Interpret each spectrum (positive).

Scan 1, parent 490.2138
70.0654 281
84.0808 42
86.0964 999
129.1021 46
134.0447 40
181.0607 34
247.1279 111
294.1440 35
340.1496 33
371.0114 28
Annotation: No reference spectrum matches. Formula: undetermined. Small ions: 86.0964 C5H12N+, 70.0654 C4H8N+. Possible markers: 86.0964 (leucine or isoleucine immonium), 70.0654 (proline immonium). Observed at 1.5 min.

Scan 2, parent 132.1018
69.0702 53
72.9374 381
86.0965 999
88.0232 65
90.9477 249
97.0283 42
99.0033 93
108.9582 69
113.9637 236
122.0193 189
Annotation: Ion C6H14NO2+, likely [M+H]+ of C6H13NO2; structure open. Observed at 1.0 min.

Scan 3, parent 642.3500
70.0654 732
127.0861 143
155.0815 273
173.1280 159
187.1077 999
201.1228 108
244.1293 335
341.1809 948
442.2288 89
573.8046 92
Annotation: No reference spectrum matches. Formula: undetermined. Small ions: 155.0815 C7H11N2O2+, 70.0654 C4H8N+. Possible markers: 70.0654 (proline immonium). Observed at 1.4 min.

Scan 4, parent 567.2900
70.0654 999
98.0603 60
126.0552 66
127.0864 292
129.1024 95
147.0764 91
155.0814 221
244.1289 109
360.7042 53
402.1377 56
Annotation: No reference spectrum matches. Formula candidates: C28H43N2O10+ (score 0.30, explains 79%). Small ions: 155.0814 C7H11N2O2+, 147.0764 C5H11N2O3+, 129.1024 C6H13N2O+, 127.0864 C6H11N2O+, 126.0552 C6H8NO2+, 98.0603 C5H8NO+, 70.0654 C4H8N+. Possible markers: 70.0654 (proline immonium). Observed at 1.0 min.

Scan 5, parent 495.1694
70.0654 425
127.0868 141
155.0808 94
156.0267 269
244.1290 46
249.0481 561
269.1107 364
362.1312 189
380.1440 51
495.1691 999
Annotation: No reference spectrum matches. Formula: undetermined. Small ions: 127.0868 C6H11N2O+, 70.0654 C4H8N+. Possible markers: 70.0654 (proline immonium). Observed at 1.4 min.

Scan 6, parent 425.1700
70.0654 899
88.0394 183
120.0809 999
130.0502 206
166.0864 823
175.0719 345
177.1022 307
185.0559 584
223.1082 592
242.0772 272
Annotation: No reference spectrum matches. Formula candidates: C23H25N2O6+ (score 0.70, explains 95%). The first would be C23H24N2O6 as [M+H]+. If C23H25N2O6+: assigned ions: 223.1082 C11H15N2O3+, 185.0559 C7H9N2O4+, 177.1022 C10H13N2O+, 175.0719 C6H11N2O4+, 166.0864 C9H12NO2+, 130.0502 C5H8NO3+, 120.0809 C8H10N+, 88.0394 C3H6NO2+, 70.0654 C4H8N+. Observed at 1.0 min.

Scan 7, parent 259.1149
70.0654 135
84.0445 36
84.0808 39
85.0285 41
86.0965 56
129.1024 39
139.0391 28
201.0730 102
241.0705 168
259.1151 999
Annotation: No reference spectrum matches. Formula: undetermined. Small ions: 129.1024 C6H13N2O+, 86.0965 C5H12N+, 84.0808 C5H10N+, 84.0445 C4H6NO+, 70.0654 C4H8N+. Possible markers: 86.0965 (leucine or isoleucine immonium), 84.0808 (lysine or pipecolate immonium), 84.0445 (glutamate or glutamine fragment). Observed at 1.4 min.

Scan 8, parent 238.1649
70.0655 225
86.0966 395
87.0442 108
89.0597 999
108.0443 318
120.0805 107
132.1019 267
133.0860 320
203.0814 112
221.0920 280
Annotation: Tentative composition C10H24NO5+. Estimated probability 0.76. Observed at 1.0 min.
Peak assignments: m/z 133.0860 C6H13O3+ loss of C4H11NO2; m/z 132.1019 C6H14NO2+ loss of C4H10O3; m/z 120.0805 C8H10N+ loss of C2H14O5; m/z 108.0443 C6H6NO+ loss of C4H18O4; m/z 89.0597 C4H9O2+ loss of C6H15NO3; m/z 87.0442 C4H7O2+ loss of C6H17NO3; m/z 86.0966 C5H12N+ loss of C5H12O5; m/z 70.0655 C4H8N+ loss of C6H16O5
Candidates for C10H20O5 [M+NH4]+, with the chance of each: 0.28 15-Crown-5, C1COCCOCCOCCOCCO1; 0.72 something else

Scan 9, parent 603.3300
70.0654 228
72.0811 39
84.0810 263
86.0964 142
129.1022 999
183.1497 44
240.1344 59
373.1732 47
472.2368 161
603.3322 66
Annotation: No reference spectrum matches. Formula: undetermined. Small ions: 129.1022 C6H13N2O+, 86.0964 C5H12N+, 84.0810 C5H10N+, 70.0654 C4H8N+. Possible markers: 84.0810 (lysine or pipecolate immonium), 70.0654 (proline immonium). Observed at 1.8 min.

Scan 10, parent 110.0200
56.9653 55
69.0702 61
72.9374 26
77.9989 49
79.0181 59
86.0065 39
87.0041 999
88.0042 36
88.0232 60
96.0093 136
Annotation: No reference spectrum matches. Formula: undetermined. Observed at 2.0 min.

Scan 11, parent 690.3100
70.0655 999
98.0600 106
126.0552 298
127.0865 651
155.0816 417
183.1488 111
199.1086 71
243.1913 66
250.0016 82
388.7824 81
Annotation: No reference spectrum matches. Formula: undetermined. Small ions: 155.0816 C7H11N2O2+, 127.0865 C6H11N2O+, 126.0552 C6H8NO2+, 98.0600 C5H8NO+, 70.0655 C4H8N+. Possible markers: 70.0655 (proline immonium). Observed at 1.9 min.

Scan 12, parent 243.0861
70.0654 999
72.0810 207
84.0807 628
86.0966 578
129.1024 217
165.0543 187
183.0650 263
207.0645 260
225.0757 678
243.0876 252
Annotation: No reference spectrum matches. Formula: undetermined. Mass differences fit H2O to 225.0757, 2 H2O to 207.0645, C2H4O2 to 183.0650. Small ions: 84.0807 C5H10N+, 72.0810 C4H10N+, 70.0654 C4H8N+. Possible markers: 84.0807 (lysine or pipecolate immonium), 70.0654 (proline immonium). Observed at 1.2 min.

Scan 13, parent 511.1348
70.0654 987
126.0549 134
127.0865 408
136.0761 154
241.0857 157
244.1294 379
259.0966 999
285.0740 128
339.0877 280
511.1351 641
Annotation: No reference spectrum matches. Formula candidates: C25H23N2O10+ (score 0.11, explains 92%). Small ions: 136.0761 C8H10NO+, 127.0865 C6H11N2O+, 126.0549 C6H8NO2+, 70.0654 C4H8N+. Possible markers: 136.0761 (tyrosine immonium), 70.0654 (proline immonium). Observed at 1.4 min.

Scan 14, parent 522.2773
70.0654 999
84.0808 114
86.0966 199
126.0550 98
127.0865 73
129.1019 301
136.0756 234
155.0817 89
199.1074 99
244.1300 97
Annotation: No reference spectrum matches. Formula: undetermined. Small ions: 155.0817 C7H11N2O2+, 136.0756 C8H10NO+, 129.1019 C6H13N2O+, 127.0865 C6H11N2O+, 126.0550 C6H8NO2+, 86.0966 C5H12N+, 84.0808 C5H10N+, 70.0654 C4H8N+. Possible markers: 136.0756 (tyrosine immonium), 86.0966 (leucine or isoleucine immonium), 70.0654 (proline immonium). Observed at 1.1 min.

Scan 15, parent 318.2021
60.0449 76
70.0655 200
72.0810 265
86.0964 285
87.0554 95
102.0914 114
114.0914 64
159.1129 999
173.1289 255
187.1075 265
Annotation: Tentatively Ser-Val-Leu, CC(C)CC(NC(=O)C(NC(=O)C(N)CO)C(C)C)C(=O)O or a related isomer (C14H27N3O5, [M+H]+). Class: Carboxylic acids and derivatives. Estimated probability 0.52. Observed at 1.9 min.
Peak assignments: m/z 187.1075 C8H15N2O3+ loss of C6H13NO2; m/z 173.1289 C8H17N2O2+ loss of C6H11NO3; m/z 159.1129 C7H15N2O2+ loss of C7H13NO3; m/z 114.0914 C6H12NO+; m/z 102.0914 C5H12NO+; m/z 87.0554 C3H7N2O+; m/z 86.0964 C5H12N+; m/z 72.0810 C4H10N+; m/z 70.0655 C4H8N+; m/z 60.0449 C2H6NO+
Candidates for C14H27N3O5 [M+H]+, with the chance of each: 0.20 Ser-Val-Ile, CCC(C)C(NC(=O)C(NC(=O)C(N)CO)C(C)C)C(=O)O; 0.15 Ser-Val-Leu, CC(C)CC(NC(=O)C(NC(=O)C(N)CO)C(C)C)C(=O)O; 0.07 Ser-Leu-Val, CC(C)CC(NC(=O)C(N)CO)C(=O)NC(C(=O)O)C(C)C; 0.58 something else

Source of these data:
Organism: Homo sapiens
Instrument: Q Exactive
Preparation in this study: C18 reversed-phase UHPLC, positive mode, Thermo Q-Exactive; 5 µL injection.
Time: 19:00
Method: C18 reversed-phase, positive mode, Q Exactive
Dataset: SEED - - part 1 Jan 2018
Keywords: SEED, Human
